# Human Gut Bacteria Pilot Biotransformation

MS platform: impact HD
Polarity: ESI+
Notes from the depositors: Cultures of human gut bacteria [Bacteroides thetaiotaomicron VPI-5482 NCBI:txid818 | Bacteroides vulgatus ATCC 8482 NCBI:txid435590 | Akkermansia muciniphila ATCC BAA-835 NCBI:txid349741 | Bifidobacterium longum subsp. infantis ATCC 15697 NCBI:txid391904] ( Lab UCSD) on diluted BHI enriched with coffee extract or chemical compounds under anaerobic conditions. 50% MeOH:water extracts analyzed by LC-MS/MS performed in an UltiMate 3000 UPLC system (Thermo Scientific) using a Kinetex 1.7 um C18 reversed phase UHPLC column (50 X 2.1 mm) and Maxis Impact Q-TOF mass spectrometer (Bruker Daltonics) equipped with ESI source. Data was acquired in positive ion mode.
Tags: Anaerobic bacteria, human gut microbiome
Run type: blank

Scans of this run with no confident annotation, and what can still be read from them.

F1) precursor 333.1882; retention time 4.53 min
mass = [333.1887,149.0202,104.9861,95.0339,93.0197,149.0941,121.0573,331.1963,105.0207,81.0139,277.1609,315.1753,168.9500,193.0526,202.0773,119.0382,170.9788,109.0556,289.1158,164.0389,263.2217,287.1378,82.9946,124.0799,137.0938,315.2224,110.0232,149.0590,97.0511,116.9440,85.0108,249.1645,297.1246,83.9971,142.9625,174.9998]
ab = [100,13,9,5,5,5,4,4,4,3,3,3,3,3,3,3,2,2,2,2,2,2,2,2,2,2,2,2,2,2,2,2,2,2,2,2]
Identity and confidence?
Mass differences fit H2O to 315.1753.

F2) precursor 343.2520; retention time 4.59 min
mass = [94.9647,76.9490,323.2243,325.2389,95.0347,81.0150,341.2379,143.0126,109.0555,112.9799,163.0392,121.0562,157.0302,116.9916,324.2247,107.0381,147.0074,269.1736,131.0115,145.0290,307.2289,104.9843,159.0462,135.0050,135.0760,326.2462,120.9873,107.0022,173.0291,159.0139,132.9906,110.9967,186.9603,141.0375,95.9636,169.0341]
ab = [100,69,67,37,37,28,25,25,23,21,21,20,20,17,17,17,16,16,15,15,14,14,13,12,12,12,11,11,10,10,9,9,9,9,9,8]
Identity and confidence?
Mass differences fit 2 H2O to 307.2289.

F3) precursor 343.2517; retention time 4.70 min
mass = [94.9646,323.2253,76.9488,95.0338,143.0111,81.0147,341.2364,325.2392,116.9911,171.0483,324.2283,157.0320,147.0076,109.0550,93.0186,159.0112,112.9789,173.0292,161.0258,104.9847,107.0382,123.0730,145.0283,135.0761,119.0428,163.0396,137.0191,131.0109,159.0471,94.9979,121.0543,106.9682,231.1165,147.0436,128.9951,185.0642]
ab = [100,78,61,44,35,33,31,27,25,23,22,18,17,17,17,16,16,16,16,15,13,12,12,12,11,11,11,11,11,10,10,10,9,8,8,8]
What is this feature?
Mass differences fit H2O to 325.2392.

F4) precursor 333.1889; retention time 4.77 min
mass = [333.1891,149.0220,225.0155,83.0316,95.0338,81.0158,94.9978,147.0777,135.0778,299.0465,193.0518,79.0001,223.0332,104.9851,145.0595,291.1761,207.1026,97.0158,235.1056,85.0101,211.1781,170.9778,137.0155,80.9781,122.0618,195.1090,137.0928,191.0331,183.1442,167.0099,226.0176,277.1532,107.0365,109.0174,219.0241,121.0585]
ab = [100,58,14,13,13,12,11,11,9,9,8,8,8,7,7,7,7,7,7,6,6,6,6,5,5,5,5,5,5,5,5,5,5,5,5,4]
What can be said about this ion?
Mass differences fit C2H2O to 291.1761.

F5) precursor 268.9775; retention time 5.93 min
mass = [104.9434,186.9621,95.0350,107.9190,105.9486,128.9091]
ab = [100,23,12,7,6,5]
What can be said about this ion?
Likely inorganic or metal-containing ion. (p = 0.80)

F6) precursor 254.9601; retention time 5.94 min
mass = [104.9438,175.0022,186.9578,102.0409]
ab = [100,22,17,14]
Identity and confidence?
Likely inorganic or metal-containing ion. (p = 0.80)

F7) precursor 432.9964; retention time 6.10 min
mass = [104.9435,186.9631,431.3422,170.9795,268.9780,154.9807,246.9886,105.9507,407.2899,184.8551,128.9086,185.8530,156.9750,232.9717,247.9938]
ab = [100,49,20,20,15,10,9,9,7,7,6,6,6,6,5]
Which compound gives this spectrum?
Likely inorganic or metal-containing ion. (p = 0.80)

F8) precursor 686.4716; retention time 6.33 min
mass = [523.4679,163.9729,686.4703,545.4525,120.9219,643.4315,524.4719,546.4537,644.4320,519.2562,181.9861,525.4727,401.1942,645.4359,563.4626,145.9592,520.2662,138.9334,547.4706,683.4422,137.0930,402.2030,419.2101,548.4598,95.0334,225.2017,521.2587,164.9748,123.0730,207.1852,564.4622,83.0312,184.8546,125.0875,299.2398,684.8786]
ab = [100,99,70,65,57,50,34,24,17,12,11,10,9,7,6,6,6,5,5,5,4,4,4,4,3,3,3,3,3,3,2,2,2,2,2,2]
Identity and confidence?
Mass differences fit C2H8NO4P to 545.4525. Probably PE 30:0, C35H70NO8P, as [M+Na]+. (p = 0.89)

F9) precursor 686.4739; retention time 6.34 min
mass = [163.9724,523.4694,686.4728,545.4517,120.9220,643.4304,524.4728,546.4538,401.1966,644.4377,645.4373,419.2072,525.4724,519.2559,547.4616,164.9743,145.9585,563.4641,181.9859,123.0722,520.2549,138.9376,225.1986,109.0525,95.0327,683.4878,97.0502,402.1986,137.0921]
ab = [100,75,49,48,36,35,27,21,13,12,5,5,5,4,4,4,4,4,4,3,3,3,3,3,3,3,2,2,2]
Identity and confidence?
Mass differences fit C2H8NO4P to 545.4517. Probably PE 30:0, C35H70NO8P, as [M+Na]+. (p = 0.88)

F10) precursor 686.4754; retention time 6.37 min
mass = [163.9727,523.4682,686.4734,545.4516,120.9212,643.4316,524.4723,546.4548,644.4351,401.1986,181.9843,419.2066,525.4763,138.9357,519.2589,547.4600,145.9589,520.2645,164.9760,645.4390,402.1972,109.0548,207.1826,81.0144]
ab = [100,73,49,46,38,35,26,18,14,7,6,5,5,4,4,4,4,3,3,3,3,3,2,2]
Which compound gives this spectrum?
Mass differences fit C2H8NO4P to 545.4516. Probably PE 30:0, C35H70NO8P, as [M+Na]+. (p = 0.88)

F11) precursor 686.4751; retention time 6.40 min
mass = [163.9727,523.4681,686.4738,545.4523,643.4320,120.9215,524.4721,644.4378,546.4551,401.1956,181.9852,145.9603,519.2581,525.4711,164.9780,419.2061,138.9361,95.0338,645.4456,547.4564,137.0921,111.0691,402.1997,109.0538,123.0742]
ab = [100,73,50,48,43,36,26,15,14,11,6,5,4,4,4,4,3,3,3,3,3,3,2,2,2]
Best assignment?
Mass differences fit C2H8NO4P to 545.4523. Probably PE 30:0, C35H70NO8P, as [M+Na]+. (p = 0.88)

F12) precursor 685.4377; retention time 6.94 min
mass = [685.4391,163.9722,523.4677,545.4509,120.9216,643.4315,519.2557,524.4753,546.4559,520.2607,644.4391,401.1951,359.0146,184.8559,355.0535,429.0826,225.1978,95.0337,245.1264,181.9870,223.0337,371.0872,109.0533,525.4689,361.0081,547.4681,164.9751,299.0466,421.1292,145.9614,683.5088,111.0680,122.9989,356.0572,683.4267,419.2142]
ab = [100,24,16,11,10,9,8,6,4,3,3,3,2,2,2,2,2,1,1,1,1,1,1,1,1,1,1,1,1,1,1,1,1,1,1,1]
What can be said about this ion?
Tentative composition C42H63NaO4P+. Another ion of the same compound would help confirm this.

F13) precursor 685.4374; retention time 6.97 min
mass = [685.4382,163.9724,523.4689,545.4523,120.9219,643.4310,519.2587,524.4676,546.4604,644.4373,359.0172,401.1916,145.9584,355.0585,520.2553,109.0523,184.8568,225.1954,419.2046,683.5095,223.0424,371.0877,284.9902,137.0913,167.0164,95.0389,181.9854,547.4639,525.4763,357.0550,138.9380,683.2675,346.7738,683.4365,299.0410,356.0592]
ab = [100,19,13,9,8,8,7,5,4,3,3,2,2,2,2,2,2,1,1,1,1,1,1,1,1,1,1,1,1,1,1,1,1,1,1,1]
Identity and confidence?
Ion formula C42H63NaO4P+; adduct and structure open. Another ion of the same compound would help confirm this.

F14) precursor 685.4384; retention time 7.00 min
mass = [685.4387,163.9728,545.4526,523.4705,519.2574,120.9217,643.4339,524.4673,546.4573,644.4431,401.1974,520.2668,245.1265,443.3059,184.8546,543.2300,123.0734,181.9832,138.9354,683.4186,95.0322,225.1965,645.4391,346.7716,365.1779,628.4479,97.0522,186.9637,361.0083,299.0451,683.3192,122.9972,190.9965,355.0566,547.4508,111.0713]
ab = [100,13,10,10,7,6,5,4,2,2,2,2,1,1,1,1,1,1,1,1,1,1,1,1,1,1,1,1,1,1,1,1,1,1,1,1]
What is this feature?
Tentative composition C42H63NaO4P+. Another ion of the same compound would help confirm this.

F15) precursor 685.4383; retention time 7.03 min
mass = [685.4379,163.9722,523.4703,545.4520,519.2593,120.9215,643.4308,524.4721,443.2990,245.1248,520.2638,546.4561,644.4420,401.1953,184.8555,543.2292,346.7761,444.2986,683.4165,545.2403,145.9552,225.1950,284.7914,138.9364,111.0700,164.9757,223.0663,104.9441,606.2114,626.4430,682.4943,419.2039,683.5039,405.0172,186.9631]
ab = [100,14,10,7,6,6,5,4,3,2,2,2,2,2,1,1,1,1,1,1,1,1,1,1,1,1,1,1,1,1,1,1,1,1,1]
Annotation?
Tentative composition C42H63NaO4P+. Another ion of the same compound would help confirm this.
